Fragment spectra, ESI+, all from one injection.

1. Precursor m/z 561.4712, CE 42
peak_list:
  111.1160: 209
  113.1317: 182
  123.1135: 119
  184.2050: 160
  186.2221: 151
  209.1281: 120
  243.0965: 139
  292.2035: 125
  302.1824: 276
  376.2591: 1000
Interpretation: Fragments with one fitting formula: 113.1317 C8H17+, 111.1160 C8H15+. Formula candidates: C33H61N4O3+ 0.09. Eluted at 347 s.

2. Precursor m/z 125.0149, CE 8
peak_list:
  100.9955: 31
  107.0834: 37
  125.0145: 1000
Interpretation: Composition C7H6Cl+; not identified further. Possibly formed in the source. Eluted at 349 s.

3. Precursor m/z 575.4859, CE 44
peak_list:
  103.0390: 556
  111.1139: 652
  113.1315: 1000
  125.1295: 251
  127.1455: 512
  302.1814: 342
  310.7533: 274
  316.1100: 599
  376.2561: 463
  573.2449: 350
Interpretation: Fragments with one fitting formula: 113.1315 C8H17+, 103.0390 C4H7O3+. Eluted at 355 s.

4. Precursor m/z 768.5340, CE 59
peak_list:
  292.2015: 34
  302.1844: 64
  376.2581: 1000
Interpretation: [2M+NH4]+ of C21H33N3O3; best candidate, uncertain: CC(C)(C)C(=O)Nc1cc(NC(=O)C(C)(C)C)cc(NC(=O)C(C)(C)C)c1. Class: Benzene and substituted derivatives. Another ion of the same compound would help confirm this. Eluted at 355 s.
Peaks:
376.2581: C21H34N3O3+
302.1844: C17H24N3O2+

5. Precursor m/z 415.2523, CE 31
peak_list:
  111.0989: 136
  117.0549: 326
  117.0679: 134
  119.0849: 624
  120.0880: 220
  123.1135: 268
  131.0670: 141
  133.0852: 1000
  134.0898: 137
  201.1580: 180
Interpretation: [M+H]+ of C18H38O10; best candidate, uncertain: Nonaethylene glycol, OCCOCCOCCOCCOCCOCCOCCOCCOCCO. Eluted at 358 s.
Peaks:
133.0852: C6H13O3+
119.0849: C9H11+
117.0549: C5H9O3+
Ranked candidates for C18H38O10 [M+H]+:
Nonaethylene glycol, OCCOCCOCCOCCOCCOCCOCCOCCOCCO (0.52)
something else (0.48)

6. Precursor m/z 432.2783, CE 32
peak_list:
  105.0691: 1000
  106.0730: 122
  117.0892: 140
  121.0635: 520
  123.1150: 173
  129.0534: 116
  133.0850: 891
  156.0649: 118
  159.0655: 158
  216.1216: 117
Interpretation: Tentative composition C18H42NO10+. Another ion of the same compound would help confirm this. Eluted at 358 s.
Peaks:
216.1216: C10H18NO4+
156.0649: C7H10NO3+
133.0850: C6H13O3+
129.0534: C6H9O3+
121.0635: C8H9O+
105.0691: C8H9+

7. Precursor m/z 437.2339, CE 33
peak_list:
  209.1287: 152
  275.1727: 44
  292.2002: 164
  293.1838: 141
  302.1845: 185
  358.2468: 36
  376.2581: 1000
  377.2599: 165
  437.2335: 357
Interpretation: Tentative composition C18H38NaO10+. Another ion of the same compound would help confirm this. Some main peaks are unassigned, so the spectrum may be mixed. Eluted at 359 s.

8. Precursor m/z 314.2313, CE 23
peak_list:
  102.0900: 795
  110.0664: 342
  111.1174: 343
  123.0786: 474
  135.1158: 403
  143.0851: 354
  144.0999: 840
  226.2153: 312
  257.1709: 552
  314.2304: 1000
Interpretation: Composition C17H32NO4+; not identified further. This scan alone may not settle the call. Some main peaks are unassigned, so the spectrum may be mixed. Eluted at 361 s.

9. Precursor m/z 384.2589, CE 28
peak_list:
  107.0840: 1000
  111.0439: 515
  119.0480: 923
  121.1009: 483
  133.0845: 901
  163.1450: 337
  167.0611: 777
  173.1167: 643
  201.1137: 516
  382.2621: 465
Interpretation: Fragments with one fitting formula: 173.1167 C9H17O3+, 121.1009 C9H13+, 111.0439 C6H7O2+. Eluted at 366 s.

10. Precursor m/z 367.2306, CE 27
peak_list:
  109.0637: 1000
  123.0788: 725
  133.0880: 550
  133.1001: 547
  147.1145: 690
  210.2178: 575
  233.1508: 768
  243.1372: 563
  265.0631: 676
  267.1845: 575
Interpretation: Fragments with one fitting formula: 133.1001 C10H13+. Eluted at 366 s.

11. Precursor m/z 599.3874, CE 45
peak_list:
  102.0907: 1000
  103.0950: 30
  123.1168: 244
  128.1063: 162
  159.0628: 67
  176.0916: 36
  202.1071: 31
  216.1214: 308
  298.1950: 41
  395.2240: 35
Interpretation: Fragments with one fitting formula: 128.1063 C7H14NO+, 123.1168 C9H15+, 102.0907 C5H12NO+. Eluted at 372 s.

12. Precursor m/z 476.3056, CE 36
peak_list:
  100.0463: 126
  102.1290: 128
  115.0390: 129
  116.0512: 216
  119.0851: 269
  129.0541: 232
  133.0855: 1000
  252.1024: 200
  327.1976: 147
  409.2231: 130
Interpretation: [M+NH4]+ of C20H42O11; best candidate, uncertain: decaethylene glycol, OCCOCCOCCOCCOCCOCCOCCOCCOCCOCCO. Eluted at 375 s.
Peaks:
133.0855: C6H13O3+
129.0541: C6H9O3+
119.0851: C9H11+
115.0390: C5H7O3+
Ranked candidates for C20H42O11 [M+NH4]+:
decaethylene glycol, OCCOCCOCCOCCOCCOCCOCCOCCOCCOCCO (0.50)
something else (0.50)

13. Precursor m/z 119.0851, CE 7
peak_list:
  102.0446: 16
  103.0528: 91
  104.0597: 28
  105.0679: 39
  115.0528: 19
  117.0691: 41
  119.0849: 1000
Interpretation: Composition C9H11+; not identified further. This scan alone may not settle the call. Eluted at 379 s.

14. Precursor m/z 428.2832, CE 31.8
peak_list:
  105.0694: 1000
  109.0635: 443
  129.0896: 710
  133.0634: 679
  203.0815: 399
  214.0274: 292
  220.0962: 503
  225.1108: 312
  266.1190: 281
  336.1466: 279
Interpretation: Fragments with one fitting formula: 105.0694 C8H9+. Eluted at 382 s.

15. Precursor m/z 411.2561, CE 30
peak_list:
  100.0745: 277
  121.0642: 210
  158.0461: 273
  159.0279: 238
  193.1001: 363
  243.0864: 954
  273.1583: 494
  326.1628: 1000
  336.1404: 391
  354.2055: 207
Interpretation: Fragments with one fitting formula: 121.0642 C8H9O+. Eluted at 382 s.

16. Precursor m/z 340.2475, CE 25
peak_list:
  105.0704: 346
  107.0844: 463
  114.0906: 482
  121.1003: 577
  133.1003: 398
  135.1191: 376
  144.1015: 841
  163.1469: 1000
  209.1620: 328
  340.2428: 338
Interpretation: Tentative composition C19H34NO4+. Eluted at 384 s.

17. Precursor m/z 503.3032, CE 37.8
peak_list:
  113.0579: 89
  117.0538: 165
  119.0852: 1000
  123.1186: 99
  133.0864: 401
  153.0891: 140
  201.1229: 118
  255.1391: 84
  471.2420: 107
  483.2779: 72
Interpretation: Likely undecaethylene glycol, OCCOCCOCCOCCOCCOCCOCCOCCOCCOCCOCCO (C22H46O12, [M+H]+). Another ion of the same compound would help confirm this. Eluted at 389 s.
Peaks:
153.0891: C9H13O2+
119.0852: C9H11+
117.0538: C5H9O3+

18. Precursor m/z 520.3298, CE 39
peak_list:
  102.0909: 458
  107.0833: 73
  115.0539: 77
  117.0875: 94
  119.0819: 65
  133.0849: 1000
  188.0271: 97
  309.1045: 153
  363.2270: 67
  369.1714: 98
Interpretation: Tentative composition C22H50NO12+. Eluted at 389 s.
Peaks:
133.0849: C6H13O3+
115.0539: C9H7+

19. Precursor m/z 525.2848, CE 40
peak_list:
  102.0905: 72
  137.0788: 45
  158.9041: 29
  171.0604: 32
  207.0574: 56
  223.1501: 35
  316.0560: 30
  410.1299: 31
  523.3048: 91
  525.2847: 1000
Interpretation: Tentative composition C22H46NaO12+. Another ion of the same compound would help confirm this. Eluted at 392 s.

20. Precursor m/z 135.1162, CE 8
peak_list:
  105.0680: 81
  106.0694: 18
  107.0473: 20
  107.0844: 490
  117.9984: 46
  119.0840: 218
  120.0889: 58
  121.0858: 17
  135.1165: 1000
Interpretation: Ion C10H15+, likely [M+H-H2O]+ of C10H16O; structure open. This scan alone may not settle the call. Eluted at 393 s.
Peaks:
135.1165: precursor
119.0840: C9H11+ (CH4 lost)
107.0844: C8H11+ (C2H4 lost)
Ranked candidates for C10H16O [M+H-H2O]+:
Carveol, C=C(C)C1CC=C(C)C(O)C1 (0.15)
1,6,6-trimethyl-2-methylidenecyclohex-3-en-1-ol, C=C1C=CCC(C)(C)C1(C)O (0.06)
something else (0.79)

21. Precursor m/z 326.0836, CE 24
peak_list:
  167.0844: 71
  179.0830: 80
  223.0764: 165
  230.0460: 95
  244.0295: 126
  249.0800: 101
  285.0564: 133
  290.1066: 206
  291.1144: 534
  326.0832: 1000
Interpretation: Likely Midazolam, Cc1ncc2n1-c1ccc(Cl)cc1C(c1ccccc1F)=NC2 (C18H13ClFN3, [M+H]+). Class: Benzodiazepines. Eluted at 393 s.
Peaks:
326.0832: precursor
291.1144: C18H14FN3+•
290.1066: C18H13FN3+ (HCl lost)
285.0564: C16H11ClFN2+ (C2H3N lost)
249.0800: C16H10FN2+ (C2H4ClN lost)
230.0460: C12H9ClN3+ from *C1=NCc2cnc(C)n2-c2ccc(Cl)cc21
167.0844: C13H11+ (C5H3ClFN3 lost)
Ranked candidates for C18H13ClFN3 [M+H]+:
Midazolam, Cc1ncc2n1-c1ccc(Cl)cc1C(c1ccccc1F)=NC2 (0.87)
something else (0.13)

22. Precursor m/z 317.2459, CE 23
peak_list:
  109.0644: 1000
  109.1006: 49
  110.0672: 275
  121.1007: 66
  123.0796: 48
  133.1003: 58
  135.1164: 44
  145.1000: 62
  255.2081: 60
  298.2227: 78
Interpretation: Tentative composition C21H33O2+. Another ion of the same compound would help confirm this. Eluted at 396 s.
Peaks:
255.2081: C19H27+ (C2H6O2 lost)
145.1000: C11H13+ (C10H20O2 lost)
135.1164: C10H15+ (C11H18O2 lost)
133.1003: C10H13+ (C11H20O2 lost)
123.0796: C8H11O+ (C13H22O lost)
121.1007: C9H13+ (C12H20O2 lost)
109.1006: C8H13+
109.0644: C7H9O+

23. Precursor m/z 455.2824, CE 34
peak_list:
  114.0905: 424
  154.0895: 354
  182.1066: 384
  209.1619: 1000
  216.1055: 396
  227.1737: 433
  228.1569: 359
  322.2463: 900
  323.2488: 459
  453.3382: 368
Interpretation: Fragments with one fitting formula: 114.0905 C6H12NO+. Eluted at 397 s.

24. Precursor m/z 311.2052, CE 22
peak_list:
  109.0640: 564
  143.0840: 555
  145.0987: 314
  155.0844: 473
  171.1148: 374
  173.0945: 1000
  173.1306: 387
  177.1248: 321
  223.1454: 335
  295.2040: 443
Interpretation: Fragments with one fitting formula: 109.0640 C7H9O+. Formula candidates: C14H31O7+ 0.11. Eluted at 403 s.

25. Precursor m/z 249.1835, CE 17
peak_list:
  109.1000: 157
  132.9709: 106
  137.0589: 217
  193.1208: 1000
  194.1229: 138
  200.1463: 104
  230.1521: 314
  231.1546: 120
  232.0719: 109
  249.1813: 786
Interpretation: Tentative composition C16H25O2+. Eluted at 403 s.
Peaks:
249.1813: precursor
193.1208: C12H17O2+ (C4H8 lost)
137.0589: C8H9O2+ (C8H16 lost)
109.1000: C8H13+ (C8H12O2 lost)

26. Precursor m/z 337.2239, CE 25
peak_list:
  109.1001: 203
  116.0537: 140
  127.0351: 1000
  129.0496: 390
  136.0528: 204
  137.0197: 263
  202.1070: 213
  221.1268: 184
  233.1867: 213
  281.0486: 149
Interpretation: Fragments with one fitting formula: 109.1001 C8H13+. Eluted at 406 s.

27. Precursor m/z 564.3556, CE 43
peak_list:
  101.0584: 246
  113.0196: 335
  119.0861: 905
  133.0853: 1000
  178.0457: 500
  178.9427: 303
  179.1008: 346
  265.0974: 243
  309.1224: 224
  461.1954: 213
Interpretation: Composition C24H54NO13+; not identified further. This scan alone may not settle the call. Eluted at 406 s.

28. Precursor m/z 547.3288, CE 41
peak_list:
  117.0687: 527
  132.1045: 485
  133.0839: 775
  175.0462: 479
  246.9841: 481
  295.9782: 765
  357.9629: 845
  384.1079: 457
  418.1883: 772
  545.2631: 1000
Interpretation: Fragments with one fitting formula: 117.0687 C9H9+. Eluted at 407 s.

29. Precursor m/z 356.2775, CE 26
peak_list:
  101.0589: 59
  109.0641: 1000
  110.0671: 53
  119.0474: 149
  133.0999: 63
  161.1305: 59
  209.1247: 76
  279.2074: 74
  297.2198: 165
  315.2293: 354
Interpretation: Tentative composition C20H38NO4+. This scan alone may not settle the call. Eluted at 410 s.
Peaks:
133.0999: C10H13+
109.0641: C7H9O+
101.0589: C5H9O2+

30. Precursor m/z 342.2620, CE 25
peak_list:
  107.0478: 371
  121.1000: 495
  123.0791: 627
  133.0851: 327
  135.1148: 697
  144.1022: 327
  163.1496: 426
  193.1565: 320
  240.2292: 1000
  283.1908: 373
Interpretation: Tentative composition C19H36NO4+. This scan alone may not settle the call. Eluted at 416 s.

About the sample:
Source: Homo sapiens
Mass spectrometer: Agilent 6550 QTOF
Material: follicular fluid
Method: RPLC positive mode
Clinical group: unexplained infertility
Run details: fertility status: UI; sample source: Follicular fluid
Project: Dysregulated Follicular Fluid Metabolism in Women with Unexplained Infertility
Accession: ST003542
